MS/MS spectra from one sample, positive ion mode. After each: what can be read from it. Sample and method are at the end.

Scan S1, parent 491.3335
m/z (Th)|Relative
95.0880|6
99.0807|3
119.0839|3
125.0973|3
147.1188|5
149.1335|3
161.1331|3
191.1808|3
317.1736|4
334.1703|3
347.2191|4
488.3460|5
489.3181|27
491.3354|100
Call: Best ion formula, uncertain: C27H48NaO6+. This scan alone may not settle the call. Retention 517 s.

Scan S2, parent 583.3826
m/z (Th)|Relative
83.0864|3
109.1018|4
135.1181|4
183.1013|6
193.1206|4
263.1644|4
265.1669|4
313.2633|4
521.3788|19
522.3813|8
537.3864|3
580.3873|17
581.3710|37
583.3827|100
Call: Low-mass fragments fit 109.1018 C8H13+, 83.0864 C6H11+. No formula scored well. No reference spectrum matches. Retention 518 s.

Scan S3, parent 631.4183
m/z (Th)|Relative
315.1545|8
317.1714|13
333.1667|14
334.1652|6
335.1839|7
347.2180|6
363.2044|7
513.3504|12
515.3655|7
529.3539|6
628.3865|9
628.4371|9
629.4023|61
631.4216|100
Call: Best ion formula, uncertain: C35H60NaO8+. Retention 519 s.

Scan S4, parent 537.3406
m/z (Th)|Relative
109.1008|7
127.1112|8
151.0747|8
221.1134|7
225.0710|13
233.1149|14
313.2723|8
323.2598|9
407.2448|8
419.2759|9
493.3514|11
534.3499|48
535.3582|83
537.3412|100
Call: Losses from the precursor: CO2 to 493.3514. Low-mass fragments fit 109.1008 C8H13+. No formula scored well. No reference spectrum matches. Retention 520 s.

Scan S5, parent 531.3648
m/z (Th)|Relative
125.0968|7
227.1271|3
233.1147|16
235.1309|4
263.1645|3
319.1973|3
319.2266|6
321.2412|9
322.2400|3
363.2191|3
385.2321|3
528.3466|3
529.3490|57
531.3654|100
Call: Best ion formula, uncertain: C30H52NaO6+. Retention 523 s.

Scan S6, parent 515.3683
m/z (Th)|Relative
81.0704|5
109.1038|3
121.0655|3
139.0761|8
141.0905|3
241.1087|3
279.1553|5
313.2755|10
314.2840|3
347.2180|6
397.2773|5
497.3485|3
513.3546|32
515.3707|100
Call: Low-mass fragments fit 121.0655 C8H9O+, 81.0704 C6H9+. No formula scored well. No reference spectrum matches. Retention 523 s.

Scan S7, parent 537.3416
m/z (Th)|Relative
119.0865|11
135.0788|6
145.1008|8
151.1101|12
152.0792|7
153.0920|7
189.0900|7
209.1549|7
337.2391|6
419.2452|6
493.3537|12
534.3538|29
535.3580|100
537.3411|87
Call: Losses from the precursor: CO2 to 493.3537. Low-mass fragments fit 153.0920 C9H13O2+, 145.1008 C11H13+, 119.0865 C9H11+. No formula scored well. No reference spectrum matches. Retention 523 s.

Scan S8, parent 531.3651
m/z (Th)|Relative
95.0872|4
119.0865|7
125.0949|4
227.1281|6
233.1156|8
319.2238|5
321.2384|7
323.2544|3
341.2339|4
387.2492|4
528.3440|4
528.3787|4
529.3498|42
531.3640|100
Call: Best ion formula, uncertain: C30H52NaO6+. Retention 524 s.

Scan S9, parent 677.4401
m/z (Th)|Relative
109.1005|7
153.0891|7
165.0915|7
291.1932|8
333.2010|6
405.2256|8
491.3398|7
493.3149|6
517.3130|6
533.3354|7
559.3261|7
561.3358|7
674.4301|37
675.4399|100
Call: No formula scored well. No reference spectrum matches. Retention 525 s.

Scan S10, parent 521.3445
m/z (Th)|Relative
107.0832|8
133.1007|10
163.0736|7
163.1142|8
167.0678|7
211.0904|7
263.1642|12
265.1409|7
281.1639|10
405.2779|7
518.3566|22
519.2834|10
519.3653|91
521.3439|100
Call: Low-mass fragments fit 133.1007 C10H13+. No formula scored well. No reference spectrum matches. Retention 526 s.

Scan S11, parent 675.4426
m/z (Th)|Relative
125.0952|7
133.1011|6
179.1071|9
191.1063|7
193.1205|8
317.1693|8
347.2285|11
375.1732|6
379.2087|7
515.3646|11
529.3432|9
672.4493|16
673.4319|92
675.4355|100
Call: Low-mass fragments fit 133.1011 C10H13+. No formula scored well. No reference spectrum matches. Retention 527 s.

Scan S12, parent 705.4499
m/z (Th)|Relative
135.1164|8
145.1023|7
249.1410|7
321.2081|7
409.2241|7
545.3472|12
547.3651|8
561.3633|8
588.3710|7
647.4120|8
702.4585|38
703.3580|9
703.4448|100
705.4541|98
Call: Low-mass fragments fit 145.1023 C11H13+, 135.1164 C10H15+. No formula scored well. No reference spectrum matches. Retention 528 s.

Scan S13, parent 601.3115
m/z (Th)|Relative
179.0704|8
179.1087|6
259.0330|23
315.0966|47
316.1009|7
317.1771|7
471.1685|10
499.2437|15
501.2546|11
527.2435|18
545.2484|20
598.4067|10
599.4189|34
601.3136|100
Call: Ion C28H51NaO10P+, likely [M+Na]+ of C28H51O10P; structure open. This scan alone may not settle the call. Retention 531 s.
Peaks: 601.3136 = precursor; 545.2484 = C24H43NaO10P+ loss of C4H8; 501.2546 = C23H43NaO8P+; 259.0330 = C8H13NaO6P+; 179.0704 = C10H11O3+

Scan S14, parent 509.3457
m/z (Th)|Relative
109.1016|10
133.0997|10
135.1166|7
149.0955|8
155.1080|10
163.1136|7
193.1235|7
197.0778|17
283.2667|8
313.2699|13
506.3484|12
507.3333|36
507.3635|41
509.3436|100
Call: Best ion formula, uncertain: C29H49O7+. This scan alone may not settle the call. Retention 534 s.

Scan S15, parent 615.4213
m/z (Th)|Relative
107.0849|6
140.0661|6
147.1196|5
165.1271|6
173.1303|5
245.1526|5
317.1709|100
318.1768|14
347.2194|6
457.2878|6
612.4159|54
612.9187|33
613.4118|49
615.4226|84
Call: Best ion formula, uncertain: C35H60NaO7+. Retention 534 s.

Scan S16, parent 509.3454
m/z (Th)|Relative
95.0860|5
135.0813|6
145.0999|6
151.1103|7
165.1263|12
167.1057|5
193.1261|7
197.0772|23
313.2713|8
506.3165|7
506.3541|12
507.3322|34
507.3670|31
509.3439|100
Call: Best ion formula, uncertain: C29H49O7+. This scan alone may not settle the call. Retention 536 s.

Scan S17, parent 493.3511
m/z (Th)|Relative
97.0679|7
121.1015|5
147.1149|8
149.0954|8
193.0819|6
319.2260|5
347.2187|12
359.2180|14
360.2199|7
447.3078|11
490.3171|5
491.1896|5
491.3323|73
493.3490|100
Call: Losses from the precursor: C2H6O to 447.3078. Low-mass fragments fit 121.1015 C9H13+. No formula scored well. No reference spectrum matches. Retention 536 s.

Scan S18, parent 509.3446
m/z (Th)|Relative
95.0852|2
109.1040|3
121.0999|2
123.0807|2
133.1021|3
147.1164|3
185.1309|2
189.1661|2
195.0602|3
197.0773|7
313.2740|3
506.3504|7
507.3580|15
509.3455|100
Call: Best ion formula, uncertain: C29H49O7+. This scan alone may not settle the call. Retention 539 s.

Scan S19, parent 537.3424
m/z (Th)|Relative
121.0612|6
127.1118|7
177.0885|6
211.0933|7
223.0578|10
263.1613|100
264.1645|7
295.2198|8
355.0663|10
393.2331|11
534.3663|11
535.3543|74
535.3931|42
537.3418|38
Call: Best ion formula, uncertain: C30H49O8+. Some main peaks are unassigned, so the spectrum may be mixed. Retention 541 s.

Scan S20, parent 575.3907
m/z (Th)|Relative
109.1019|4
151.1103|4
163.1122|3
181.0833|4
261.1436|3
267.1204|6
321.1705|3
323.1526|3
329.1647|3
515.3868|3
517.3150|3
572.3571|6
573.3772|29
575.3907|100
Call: Low-mass fragments fit 109.1019 C8H13+. No formula scored well. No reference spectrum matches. Retention 541 s.

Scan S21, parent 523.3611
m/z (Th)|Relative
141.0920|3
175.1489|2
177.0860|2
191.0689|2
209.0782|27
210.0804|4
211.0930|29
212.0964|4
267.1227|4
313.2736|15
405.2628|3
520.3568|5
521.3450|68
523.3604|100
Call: Composition C28H52NaO7+; not identified further. Class: Glycerolipids. Retention 544 s.
Peaks: 523.3604 = precursor; 405.2628 = C22H38NaO5+; 313.2736 = C19H37O3+; 267.1227 = C14H19O5+; 211.0930 = C9H16NaO4+; 209.0782 = C9H14NaO4+; 141.0920 = C8H13O2+

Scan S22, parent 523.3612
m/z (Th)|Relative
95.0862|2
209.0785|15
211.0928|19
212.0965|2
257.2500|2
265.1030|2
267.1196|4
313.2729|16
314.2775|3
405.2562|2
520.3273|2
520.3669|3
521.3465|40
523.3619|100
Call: Composition C28H52NaO7+; not identified further. Retention 545 s.
Peaks: 523.3619 = precursor; 313.2729 = C19H37O3+; 267.1196 = C12H20NaO5+; 211.0928 = C9H16NaO4+; 209.0785 = C9H14NaO4+; 95.0862 = C7H11+

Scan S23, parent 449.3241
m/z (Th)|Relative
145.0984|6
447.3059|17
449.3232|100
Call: Best ion formula, uncertain: C34H41+. May be an in-source fragment. Retention 546 s.

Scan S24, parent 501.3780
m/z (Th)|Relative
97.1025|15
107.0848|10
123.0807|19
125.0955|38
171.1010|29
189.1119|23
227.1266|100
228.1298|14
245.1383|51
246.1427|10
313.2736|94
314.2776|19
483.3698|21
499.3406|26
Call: Best ion formula, uncertain: C28H53O7+. Retention 548 s.
Peaks: 483.3698 = C28H51O6+ loss of H2O; 313.2736 = C19H37O3+; 245.1383 = C12H21O5+; 227.1266 = C12H19O4+; 189.1119 = C9H17O4+; 171.1010 = C9H15O3+; 123.0807 = C8H11O+; 107.0848 = C8H11+

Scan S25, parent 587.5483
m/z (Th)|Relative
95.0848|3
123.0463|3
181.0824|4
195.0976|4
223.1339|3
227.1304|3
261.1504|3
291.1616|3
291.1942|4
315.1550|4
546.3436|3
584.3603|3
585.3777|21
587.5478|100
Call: Composition C36H72N2NaO2+; not identified further. This ion alone may not settle the call. Retention 551 s.

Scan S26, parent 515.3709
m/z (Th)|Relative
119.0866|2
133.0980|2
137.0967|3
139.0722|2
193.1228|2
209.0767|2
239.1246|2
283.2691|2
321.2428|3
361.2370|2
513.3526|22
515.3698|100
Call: Low-mass fragments fit 137.0967 C9H13O+, 119.0866 C9H11+. Ranked ion formulas (unconfirmed): C30H52NaO5+, score 0.10; C27H51N2O7+, score 0.09. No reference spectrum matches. Retention 554 s.

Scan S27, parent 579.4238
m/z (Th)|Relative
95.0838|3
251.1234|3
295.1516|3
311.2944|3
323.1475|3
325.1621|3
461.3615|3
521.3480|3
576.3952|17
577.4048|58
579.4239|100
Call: Ranked ion formulas (unconfirmed): C32H60NaO7+, score 0.10. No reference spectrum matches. Retention 554 s.

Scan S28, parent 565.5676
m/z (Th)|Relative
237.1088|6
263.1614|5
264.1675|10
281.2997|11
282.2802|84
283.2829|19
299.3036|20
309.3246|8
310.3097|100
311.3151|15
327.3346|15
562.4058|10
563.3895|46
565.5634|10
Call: Tentatively N-[2-(hexadecanoylamino)ethyl]octadecanamide, CCCCCCCCCCCCCCCCCC(=O)NCCNC(=O)CCCCCCCCCCCCCCC or a related isomer (C36H72N2O2, [M+H]+). This scan alone may not settle the call. Retention 554 s.
Chance of each structure for C36H72N2O2 [M+H]+: N-[2-(hexadecanoylamino)ethyl]octadecanamide, CCCCCCCCCCCCCCCCCC(=O)NCCNC(=O)CCCCCCCCCCCCCCC: 69%; something else: 31%
Peaks: 565.5634 = precursor; 327.3346 = C20H43N2O+; 310.3097 = C20H40NO+; 309.3246 = C20H41N2+; 299.3036 = C18H39N2O+; 282.2802 = C18H36NO+

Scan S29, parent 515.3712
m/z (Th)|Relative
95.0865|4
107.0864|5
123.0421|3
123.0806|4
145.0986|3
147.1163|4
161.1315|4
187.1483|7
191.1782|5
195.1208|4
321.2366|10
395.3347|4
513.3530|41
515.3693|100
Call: Low-mass fragments fit 147.1163 C11H15+, 107.0864 C8H11+, 95.0865 C7H11+. No formula scored well. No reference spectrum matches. Retention 555 s.

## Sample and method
Sample origin: Homo sapiens
Instrument: maXis
Preparation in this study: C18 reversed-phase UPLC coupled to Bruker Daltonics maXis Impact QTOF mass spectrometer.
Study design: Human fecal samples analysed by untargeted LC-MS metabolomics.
Material: feces
Method: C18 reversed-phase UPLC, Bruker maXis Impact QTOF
Study: ONR - Human- QTOF
Tags: human, fecal
Repository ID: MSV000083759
